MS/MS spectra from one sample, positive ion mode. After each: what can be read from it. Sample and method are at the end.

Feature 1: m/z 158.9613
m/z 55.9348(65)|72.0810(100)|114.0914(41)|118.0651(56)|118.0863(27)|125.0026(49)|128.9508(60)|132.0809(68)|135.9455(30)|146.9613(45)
Likely iron adduct ion: FeC3H5NO3+. Estimated probability 0.97. Elutes at 69 s.

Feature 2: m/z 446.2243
m/z 70.0653(34) [C4H8N+]|72.0810(50) [C4H10N+]|84.0444(20) [C4H6NO+]|86.0964(100) [C5H12N+]|102.0549(30) [C4H8NO2+]|132.1020(21) [C6H14NO2+]|201.0872(19) [C8H13N2O4+]|201.1235(29) [C9H17N2O3+]|229.1186(20) [C10H17N2O4+]|243.1333(18) [C11H19N2O4+]
Ion formula probably C18H32N5O8+. This ion alone may not settle the call. Estimated probability 0.77. Elutes at 69 s.

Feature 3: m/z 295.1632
m/z 72.0809(7) [C4H10N+]|84.0444(8) [C4H6NO+]|86.0964(100) [C5H12N+]|87.1006(6)|120.0808(36) [C8H10N+]|136.0759(6) [C8H10NO+]|164.0930(13) [C6H14NO4+]|166.0885(10)|177.1023(11) [C10H13N2O+]|182.0813(7) [C9H12NO3+]
[M+H]+ of C15H22N2O4; probably H-Leu-Tyr-OH, CC(C)CC(N)C(=O)NC(Cc1ccc(O)cc1)C(=O)O or a near isomer. Class: Carboxylic acids and derivatives. Estimated probability 0.86. Elutes at 70 s.
Structure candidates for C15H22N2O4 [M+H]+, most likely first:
Ile-Tyr, CCC(C)C(N)C(=O)NC(Cc1ccc(O)cc1)C(=O)O (27%)
H-Leu-Tyr-OH, CC(C)CC(N)C(=O)NC(Cc1ccc(O)cc1)C(=O)O (11%)
other (62%)

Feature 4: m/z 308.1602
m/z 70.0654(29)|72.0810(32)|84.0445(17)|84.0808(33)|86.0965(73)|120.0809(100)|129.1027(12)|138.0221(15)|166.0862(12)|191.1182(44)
By mass alone: 120.0809 C8H10N+, 86.0965 C5H12N+, 84.0808 C5H10N+, 84.0445 C4H6NO+, 72.0810 C4H10N+, 70.0654 C4H8N+. Tentative formulas, best first: C15H22N3O4+ 0.28. Elutes at 72 s.

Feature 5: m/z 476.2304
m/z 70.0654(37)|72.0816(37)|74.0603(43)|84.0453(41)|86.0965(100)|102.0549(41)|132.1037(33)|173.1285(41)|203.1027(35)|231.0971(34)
By mass alone: 102.0549 C4H8NO2+, 86.0965 C5H12N+, 84.0453 C4H6NO+, 74.0603 C3H8NO+, 72.0816 C4H10N+, 70.0654 C4H8N+. Elutes at 72 s.

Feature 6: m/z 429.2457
m/z 70.0654(97) [C4H8N+]|72.0810(42) [C4H10N+]|84.0808(13) [C5H10N+]|86.0965(62) [C5H12N+]|187.1106(17)|197.0921(29) [C9H13N2O3+]|215.1393(18) [C10H19N2O3+]|225.0870(31)|316.1603(23) [C12H22N5O5+]|429.2457(100) [C18H33N6O6+ (precursor)]
Ion formula probably C18H33N6O6+. This scan alone may not settle the call. Estimated probability 0.70. Elutes at 73 s.

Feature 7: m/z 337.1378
m/z 72.0810(48) [C4H10N+]|86.0964(36) [C5H12N+]|120.0808(100) [C8H10N+]|129.1023(71) [C6H13N2O+]|136.0776(33)|166.0862(37) [C9H12NO2+]|182.0816(35) [C9H12NO3+]|188.0735(54)|229.0969(49) [C13H13N2O2+]|302.1069(34)
C16H21N2O6+; most likely C16H20N2O6 as [M+H]+. No structure assigned. This scan alone may not settle the call. Estimated probability 0.81. Elutes at 74 s.
Structure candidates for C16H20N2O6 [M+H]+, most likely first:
NC(Cc1cn(C2OCC(O)C(O)C2O)c2ccccc12)C(=O)O (7%)
NC(Cc1c(C2OCC(O)C(O)C2O)[nH]c2ccccc12)C(=O)O (6%)
NC(Cc1cn(C2OC(CO)C(O)C2O)c2ccccc12)C(=O)O (in silico) (4%)
O=C(O)C1Cc2c([nH]c3ccccc23)C(C(O)C(O)C(O)CO)N1 (4%)
other (79%)

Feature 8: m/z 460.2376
m/z 70.0660(21) [C4H8N+]|72.0809(33) [C4H10N+]|84.0453(19) [C4H6NO+]|86.0964(100) [C5H12N+]|101.0720(12) [C4H9N2O+]|102.0561(21) [C4H8NO2+]|116.0706(13) [C5H10NO2+]|201.0903(18) [C13H13O2+]|203.1393(14) [C9H19N2O3+]|231.0974(16) [C9H15N2O5+]
C19H34N5O8+; most likely C19H33N5O8 as [M+H]+. No structure assigned. Estimated probability 0.83. Elutes at 74 s.

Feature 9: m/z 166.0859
m/z 84.9597(42)|102.9702(10)|120.0808(100) [C8H10N+ phenylalanine immonium]|120.9808(5)|121.0649(6) [C8H9O+]|121.0842(12)|123.0916(5)|139.0886(4)|142.9671(7)|166.0885(5)
Likely Phenylalanine, NC(Cc1ccccc1)C(=O)O (C9H11NO2, [M+H]+). Estimated probability 0.82. Elutes at 74 s.
Structure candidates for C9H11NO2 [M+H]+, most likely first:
Phenylalanine, NC(Cc1ccccc1)C(=O)O (82%)
other (18%)

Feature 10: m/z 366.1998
m/z 70.0653(55) [C4H8N+]|86.0600(95) [C4H8NO+]|86.0964(100) [C5H12N+]|110.0713(70) [C5H8N3+]|120.0807(79) [C8H10N+]|128.1070(53) [C7H14NO+]|132.1020(52) [C6H14NO2+]|136.0776(49)|203.1423(43) [C14H19O+]|245.1490(81) [C11H21N2O4+]
Ion formula probably C18H28N3O5+. This scan alone may not settle the call. Estimated probability 0.73. Elutes at 74 s.

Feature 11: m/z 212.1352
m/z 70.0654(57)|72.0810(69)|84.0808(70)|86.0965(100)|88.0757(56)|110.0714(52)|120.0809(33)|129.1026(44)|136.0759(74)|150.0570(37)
By mass alone: 88.0757 C4H10NO+, 86.0965 C5H12N+, 84.0808 C5H10N+. Elutes at 77 s.

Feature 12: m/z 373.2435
m/z 70.0662(12) [C4H8N+]|72.0819(19) [C4H10N+]|84.0456(10) [C4H6NO+]|86.0975(100) [C5H12N+]|130.0520(31)|137.0621(13)|147.0789(57)|189.1270(11) [C13H17O+]|199.1844(33)|227.1798(9)
Tentatively Ile-Ile-Gln, CCC(C)C(N)C(=O)NC(C(=O)NC(CCC(N)=O)C(=O)O)C(C)CC or a related isomer (C17H32N4O5, [M+H]+). This scan alone may not settle the call. Estimated probability 0.51. Elutes at 78 s.
Structure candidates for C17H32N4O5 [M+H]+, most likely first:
Ile-Ile-Gln, CCC(C)C(N)C(=O)NC(C(=O)NC(CCC(N)=O)C(=O)O)C(C)CC (11%)
Ile-Leu-Gln, CCC(C)C(N)C(=O)NC(CC(C)C)C(=O)NC(CCC(N)=O)C(=O)O (3%)
Leu-Leu-Gln, CC(C)CC(N)C(=O)NC(CC(C)C)C(=O)NC(CCC(N)=O)C(=O)O (3%)
other (83%)

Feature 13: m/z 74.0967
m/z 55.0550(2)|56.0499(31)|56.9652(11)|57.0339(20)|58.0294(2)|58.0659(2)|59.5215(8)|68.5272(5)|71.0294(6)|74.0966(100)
Ion formula probably C4H12N+. Elutes at 79 s.

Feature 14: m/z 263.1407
m/z 70.0654(100) [C4H8N+]|84.0808(7) [C5H10N+]|86.0964(100) [C5H12N+]|87.0997(8)|144.0807(8) [C10H10N+]|150.0582(15) [C5H12NO2S+]|159.0914(8) [C10H11N2+]|245.0913(10)|246.0970(5)|263.1391(17)
C11H23N2O3S+; most likely C11H22N2O3S as [M+H]+. No structure assigned. Estimated probability 0.90. Elutes at 79 s.
Structure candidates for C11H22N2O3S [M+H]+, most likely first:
Leu-met, CSCCC(NC(=O)C(N)CC(C)C)C(=O)O (17%)
H-Ile-Met-OH, CCC(C)C(N)C(=O)NC(CCSC)C(=O)O (7%)
other (76%)

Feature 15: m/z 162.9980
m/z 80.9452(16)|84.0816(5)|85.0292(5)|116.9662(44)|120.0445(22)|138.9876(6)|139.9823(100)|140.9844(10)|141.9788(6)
Likely inorganic or metal-containing ion. Estimated probability 0.80. Elutes at 80 s.

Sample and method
Source: Mus musculus
Acquired on: Q-Exactive
Preparation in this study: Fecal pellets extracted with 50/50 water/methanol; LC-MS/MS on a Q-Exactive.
Sample: material: feces; latitude and longitude as deposited: 32.84 N, 117.26 W; dose: 8 weeks; genotype: LDLR knockout; time: collection 6; setting: On counter; cage: 3; extract: 50/50 water/methanol; treatment: room air control; medium: high-fat diet
Project: Mouse Fecal Metabolites
